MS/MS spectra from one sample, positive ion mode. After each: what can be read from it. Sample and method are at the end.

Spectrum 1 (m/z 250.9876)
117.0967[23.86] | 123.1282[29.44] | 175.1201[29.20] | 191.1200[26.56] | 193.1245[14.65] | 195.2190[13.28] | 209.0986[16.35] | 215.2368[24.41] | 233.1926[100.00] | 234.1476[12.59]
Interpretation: Reads as inorganic or metal-containing ion. A better scan would help confirm this. It comes off at 75.8 min.

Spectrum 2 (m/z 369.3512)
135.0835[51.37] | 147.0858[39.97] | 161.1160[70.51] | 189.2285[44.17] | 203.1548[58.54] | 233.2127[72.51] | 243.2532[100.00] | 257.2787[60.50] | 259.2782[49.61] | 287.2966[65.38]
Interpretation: Composition C27H45+; not identified further. A better scan would help confirm this. Much of the strong signal is not assigned to this ion. It comes off at 75.9 min.

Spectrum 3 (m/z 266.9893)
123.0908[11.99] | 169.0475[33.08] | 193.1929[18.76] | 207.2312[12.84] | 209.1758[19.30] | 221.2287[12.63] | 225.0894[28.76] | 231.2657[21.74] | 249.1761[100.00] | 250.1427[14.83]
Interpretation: Reads as inorganic or metal-containing ion. A better scan would help confirm this. It comes off at 76.0 min.

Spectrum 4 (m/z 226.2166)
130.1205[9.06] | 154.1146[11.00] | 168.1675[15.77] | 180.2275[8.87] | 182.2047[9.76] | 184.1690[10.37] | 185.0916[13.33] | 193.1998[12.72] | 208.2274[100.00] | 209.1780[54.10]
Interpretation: Mass differences fit C3H6 to 184.1690. Best ion formula, uncertain: C14H28NO+. A better scan would help confirm this. Much of the strong signal is not assigned to this ion. It comes off at 76.0 min.

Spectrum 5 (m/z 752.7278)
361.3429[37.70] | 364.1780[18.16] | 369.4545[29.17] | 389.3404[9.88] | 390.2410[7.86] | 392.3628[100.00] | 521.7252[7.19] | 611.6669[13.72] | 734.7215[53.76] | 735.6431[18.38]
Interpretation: Best ion formula, uncertain: C51H94NO2+. It comes off at 76.1 min.

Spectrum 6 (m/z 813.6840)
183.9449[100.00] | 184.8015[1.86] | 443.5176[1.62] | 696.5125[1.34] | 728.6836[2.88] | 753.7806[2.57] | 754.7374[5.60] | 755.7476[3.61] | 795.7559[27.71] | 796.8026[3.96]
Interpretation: Best ion formula, uncertain: C47H94N2O6P+. A better scan would help confirm this. Much of the strong signal is not assigned to this ion. It comes off at 76.2 min.

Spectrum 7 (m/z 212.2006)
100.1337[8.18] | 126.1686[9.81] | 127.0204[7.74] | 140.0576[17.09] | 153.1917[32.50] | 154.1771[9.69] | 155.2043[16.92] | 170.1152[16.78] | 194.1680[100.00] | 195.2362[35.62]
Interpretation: Best ion formula, uncertain: C13H26NO+. Much of the strong signal is not assigned to this ion. It comes off at 76.2 min.

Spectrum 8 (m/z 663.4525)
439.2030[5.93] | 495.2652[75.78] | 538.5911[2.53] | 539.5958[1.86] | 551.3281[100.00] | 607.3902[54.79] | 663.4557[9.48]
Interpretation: Mass differences fit C4H8 to 607.3902. Fragment formulas: 607.3902 C38H56O4P+, 551.3281 C34H48O4P+, 495.2652 C30H40O4P+, 439.2030 C26H32O4P+. [M+H]+ of C42H63O4P, probably Tris(2,4-di-tert-butylphenyl)phosphate, CC(C)(C)c1ccc(OP(=O)(Oc2ccc(C(C)(C)C)cc2C(C)(C)C)Oc2ccc(C(C)(C)C)cc2C(C)(C)C)c(C(C)(C)C)c1. Likely class: Organic phosphoric acids and derivatives. It comes off at 76.2 min.
Chance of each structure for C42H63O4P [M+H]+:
  0.80 Tris(2,4-di-tert-butylphenyl)phosphate, CC(C)(C)c1ccc(OP(=O)(Oc2ccc(C(C)(C)C)cc2C(C)(C)C)Oc2ccc(C(C)(C)C)cc2C(C)(C)C)c(C(C)(C)C)c1
  0.04 tris(3,5-ditert-butylphenyl) phosphate, CC(C)(C)c1cc(OP(=O)(Oc2cc(C(C)(C)C)cc(C(C)(C)C)c2)Oc2cc(C(C)(C)C)cc(C(C)(C)C)c2)cc(C(C)(C)C)c1
  0.16 none of these

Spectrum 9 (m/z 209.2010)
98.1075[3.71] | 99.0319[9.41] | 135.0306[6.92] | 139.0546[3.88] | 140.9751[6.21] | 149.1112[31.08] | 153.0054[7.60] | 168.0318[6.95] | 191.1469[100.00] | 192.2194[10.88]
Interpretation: Composition C13H25N2+; not identified further. A better scan would help confirm this. Much of the strong signal is not assigned to this ion. It comes off at 76.3 min.

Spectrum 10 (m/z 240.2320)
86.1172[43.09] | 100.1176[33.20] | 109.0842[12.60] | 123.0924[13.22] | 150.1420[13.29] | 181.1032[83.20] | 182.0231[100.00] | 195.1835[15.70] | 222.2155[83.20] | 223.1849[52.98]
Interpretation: Best ion formula, uncertain: C15H30NO+. A better scan would help confirm this. Much of the strong signal is not assigned to this ion. It comes off at 76.3 min.

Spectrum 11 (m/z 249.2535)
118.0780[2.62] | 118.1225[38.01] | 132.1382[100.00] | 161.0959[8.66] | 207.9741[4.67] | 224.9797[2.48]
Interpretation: Fragments with one fitting formula: 132.1382 C7H18NO+, 118.1225 C6H16NO+. Formula: undetermined. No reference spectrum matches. It comes off at 76.3 min.

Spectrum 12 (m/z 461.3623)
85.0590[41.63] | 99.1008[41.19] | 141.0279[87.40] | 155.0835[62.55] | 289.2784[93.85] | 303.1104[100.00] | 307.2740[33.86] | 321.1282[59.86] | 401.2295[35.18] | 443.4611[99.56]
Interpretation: Best ion formula, uncertain: C29H49O4+. A better scan would help confirm this. Much of the strong signal is not assigned to this ion. It comes off at 76.6 min.

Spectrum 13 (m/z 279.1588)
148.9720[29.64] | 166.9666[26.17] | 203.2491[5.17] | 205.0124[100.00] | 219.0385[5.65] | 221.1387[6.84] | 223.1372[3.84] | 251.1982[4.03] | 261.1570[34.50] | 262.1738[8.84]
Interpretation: Best ion formula, uncertain: C16H23O4+. Much of the strong signal is not assigned to this ion. It comes off at 76.7 min.

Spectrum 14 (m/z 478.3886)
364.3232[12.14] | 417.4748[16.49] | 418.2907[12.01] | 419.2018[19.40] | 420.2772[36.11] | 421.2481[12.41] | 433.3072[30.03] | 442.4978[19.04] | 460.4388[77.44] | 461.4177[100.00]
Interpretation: Best ion formula, uncertain: C29H52NO4+. A better scan would help confirm this. Much of the strong signal is not assigned to this ion. It comes off at 76.8 min.

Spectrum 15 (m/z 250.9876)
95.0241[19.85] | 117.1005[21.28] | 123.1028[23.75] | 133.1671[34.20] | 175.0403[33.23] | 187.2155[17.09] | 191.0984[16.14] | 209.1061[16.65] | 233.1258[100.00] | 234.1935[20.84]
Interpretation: Reads as inorganic or metal-containing ion. A better scan would help confirm this. It comes off at 76.8 min.

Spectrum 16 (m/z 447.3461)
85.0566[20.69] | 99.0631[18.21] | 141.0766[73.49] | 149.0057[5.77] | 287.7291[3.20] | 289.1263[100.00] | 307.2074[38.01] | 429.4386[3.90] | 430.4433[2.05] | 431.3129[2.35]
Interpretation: Best ion formula, uncertain: C28H47O4+. This ion alone may not settle the call. Much of the strong signal is not assigned to this ion. It comes off at 76.9 min.

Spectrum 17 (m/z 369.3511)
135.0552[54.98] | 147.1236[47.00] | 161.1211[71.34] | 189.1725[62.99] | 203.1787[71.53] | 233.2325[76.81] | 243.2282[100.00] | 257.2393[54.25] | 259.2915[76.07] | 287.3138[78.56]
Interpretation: Composition C27H45+; not identified further. A better scan would help confirm this. Much of the strong signal is not assigned to this ion. It comes off at 77.0 min.

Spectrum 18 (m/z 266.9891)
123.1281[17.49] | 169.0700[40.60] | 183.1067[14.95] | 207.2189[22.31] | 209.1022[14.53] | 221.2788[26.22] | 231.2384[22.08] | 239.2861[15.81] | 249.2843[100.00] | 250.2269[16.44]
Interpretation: Reads as inorganic or metal-containing ion. A better scan would help confirm this. It comes off at 77.0 min.

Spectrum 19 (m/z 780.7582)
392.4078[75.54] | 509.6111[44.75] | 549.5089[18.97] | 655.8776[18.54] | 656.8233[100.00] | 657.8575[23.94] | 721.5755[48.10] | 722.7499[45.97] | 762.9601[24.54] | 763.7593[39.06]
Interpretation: Best ion formula, uncertain: C53H98NO2+. Much of the strong signal is not assigned to this ion. It comes off at 77.0 min.

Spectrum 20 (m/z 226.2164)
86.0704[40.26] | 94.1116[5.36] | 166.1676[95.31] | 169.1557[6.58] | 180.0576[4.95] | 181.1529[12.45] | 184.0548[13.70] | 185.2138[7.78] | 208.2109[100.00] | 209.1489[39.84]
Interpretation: Best ion formula, uncertain: C14H28NO+. A better scan would help confirm this. Much of the strong signal is not assigned to this ion. It comes off at 77.0 min.

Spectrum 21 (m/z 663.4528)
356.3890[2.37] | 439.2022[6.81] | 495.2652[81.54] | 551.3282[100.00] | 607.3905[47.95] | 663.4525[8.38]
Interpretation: Mass differences fit C4H8 to 607.3905. Peaks explained: 607.3905 C38H56O4P+, 551.3282 C34H48O4P+, 495.2652 C30H40O4P+, 439.2022 C26H32O4P+. [M+H]+ of C42H63O4P, probably Tris(2,4-di-tert-butylphenyl)phosphate, CC(C)(C)c1ccc(OP(=O)(Oc2ccc(C(C)(C)C)cc2C(C)(C)C)Oc2ccc(C(C)(C)C)cc2C(C)(C)C)c(C(C)(C)C)c1. Likely class: Organic phosphoric acids and derivatives. It comes off at 77.2 min.
Chance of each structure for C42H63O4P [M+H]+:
  0.80 Tris(2,4-di-tert-butylphenyl)phosphate, CC(C)(C)c1ccc(OP(=O)(Oc2ccc(C(C)(C)C)cc2C(C)(C)C)Oc2ccc(C(C)(C)C)cc2C(C)(C)C)c(C(C)(C)C)c1
  0.04 tris(3,5-ditert-butylphenyl) phosphate, CC(C)(C)c1cc(OP(=O)(Oc2cc(C(C)(C)C)cc(C(C)(C)C)c2)Oc2cc(C(C)(C)C)cc(C(C)(C)C)c2)cc(C(C)(C)C)c1
  0.16 none of these

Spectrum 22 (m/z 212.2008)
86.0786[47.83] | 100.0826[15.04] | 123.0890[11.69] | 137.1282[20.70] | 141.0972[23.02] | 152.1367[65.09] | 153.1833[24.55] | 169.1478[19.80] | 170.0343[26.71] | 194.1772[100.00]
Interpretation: Best ion formula, uncertain: C13H26NO+. Much of the strong signal is not assigned to this ion. It comes off at 77.3 min.

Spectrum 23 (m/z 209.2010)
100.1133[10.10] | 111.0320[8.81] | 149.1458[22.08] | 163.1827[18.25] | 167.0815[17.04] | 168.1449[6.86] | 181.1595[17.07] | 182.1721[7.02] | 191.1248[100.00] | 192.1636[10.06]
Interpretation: Composition C13H25N2+; not identified further. A better scan would help confirm this. Much of the strong signal is not assigned to this ion. It comes off at 77.3 min.

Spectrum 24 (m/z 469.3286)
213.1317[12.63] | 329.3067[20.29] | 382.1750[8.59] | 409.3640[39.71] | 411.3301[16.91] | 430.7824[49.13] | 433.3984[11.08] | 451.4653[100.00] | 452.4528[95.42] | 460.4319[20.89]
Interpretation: Best ion formula, uncertain: C28H46NaO4+. A better scan would help confirm this. It comes off at 77.3 min.

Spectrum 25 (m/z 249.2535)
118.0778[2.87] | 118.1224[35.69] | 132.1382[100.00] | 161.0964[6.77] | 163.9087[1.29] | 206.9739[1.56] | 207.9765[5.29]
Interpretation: Fragments with one fitting formula: 132.1382 C7H18NO+, 118.1224 C6H16NO+. Formula: undetermined. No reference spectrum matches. It comes off at 77.4 min.

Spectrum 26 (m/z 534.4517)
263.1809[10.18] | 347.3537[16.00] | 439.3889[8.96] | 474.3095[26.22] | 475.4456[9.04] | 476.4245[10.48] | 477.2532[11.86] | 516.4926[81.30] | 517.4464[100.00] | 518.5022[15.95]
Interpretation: Best ion formula, uncertain: C33H60NO4+. It comes off at 77.4 min.

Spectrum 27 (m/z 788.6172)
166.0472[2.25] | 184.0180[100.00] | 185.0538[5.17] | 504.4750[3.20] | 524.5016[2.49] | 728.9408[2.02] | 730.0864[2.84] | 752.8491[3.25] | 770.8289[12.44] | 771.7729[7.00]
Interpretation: Best ion formula, uncertain: C44H87NO8P+. A better scan would help confirm this. Much of the strong signal is not assigned to this ion. It comes off at 77.4 min.

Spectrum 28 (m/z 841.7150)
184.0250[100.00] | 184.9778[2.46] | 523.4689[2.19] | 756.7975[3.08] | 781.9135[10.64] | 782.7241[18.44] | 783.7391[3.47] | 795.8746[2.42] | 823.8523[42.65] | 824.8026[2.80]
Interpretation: Tentatively the lipid SM 44:1;O3 (C49H99N2O7P, [M+H-H2O]+). It comes off at 77.5 min.

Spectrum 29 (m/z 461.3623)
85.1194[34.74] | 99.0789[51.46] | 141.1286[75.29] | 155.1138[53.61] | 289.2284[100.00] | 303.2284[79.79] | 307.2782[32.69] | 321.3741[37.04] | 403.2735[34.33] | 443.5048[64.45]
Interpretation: Best ion formula, uncertain: C29H49O4+. A better scan would help confirm this. Much of the strong signal is not assigned to this ion. It comes off at 77.6 min.

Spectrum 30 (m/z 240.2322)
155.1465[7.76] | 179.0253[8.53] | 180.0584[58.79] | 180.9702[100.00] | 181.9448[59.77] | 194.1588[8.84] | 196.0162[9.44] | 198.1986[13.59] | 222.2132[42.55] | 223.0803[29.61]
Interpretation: Composition C15H30NO+; not identified further. A better scan would help confirm this. Much of the strong signal is not assigned to this ion. It comes off at 77.6 min.

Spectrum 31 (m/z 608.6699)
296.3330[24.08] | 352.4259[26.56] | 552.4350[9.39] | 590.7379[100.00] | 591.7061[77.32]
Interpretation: Best ion formula, uncertain: C41H86NO+. A better scan would help confirm this. It comes off at 77.7 min.

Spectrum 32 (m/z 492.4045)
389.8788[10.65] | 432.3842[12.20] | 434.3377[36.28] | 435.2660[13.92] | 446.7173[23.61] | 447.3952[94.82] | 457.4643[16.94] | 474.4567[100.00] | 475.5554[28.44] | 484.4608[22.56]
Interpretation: Mass differences fit C2H4O2 to 432.3842. Best ion formula, uncertain: C30H54NO4+. A better scan would help confirm this. Much of the strong signal is not assigned to this ion. It comes off at 77.8 min.

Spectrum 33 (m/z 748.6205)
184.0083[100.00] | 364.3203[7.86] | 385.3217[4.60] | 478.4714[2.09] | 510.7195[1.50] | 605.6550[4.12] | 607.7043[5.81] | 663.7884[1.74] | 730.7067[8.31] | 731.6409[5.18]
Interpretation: Best ion formula, uncertain: C42H87NO7P+. A better scan would help confirm this. It comes off at 77.8 min.

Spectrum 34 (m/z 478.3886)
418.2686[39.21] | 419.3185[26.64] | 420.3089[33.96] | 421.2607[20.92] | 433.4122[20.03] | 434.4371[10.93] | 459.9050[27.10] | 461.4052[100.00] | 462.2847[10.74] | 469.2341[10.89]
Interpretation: Best ion formula, uncertain: C29H52NO4+. Much of the strong signal is not assigned to this ion. It comes off at 77.8 min.

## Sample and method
Organism or sample type: Homo sapiens
Instrument: LTQ Orbitrap Velos
Preparation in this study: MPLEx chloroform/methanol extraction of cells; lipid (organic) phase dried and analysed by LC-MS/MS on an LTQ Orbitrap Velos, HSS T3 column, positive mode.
This injection: material: primary lung fibroblasts; method: lipidomics LC-MS/MS, positive mode, HSS T3, LTQ Orbitrap Velos; treatment: icMERS-CoV infection; time: 36 h
Data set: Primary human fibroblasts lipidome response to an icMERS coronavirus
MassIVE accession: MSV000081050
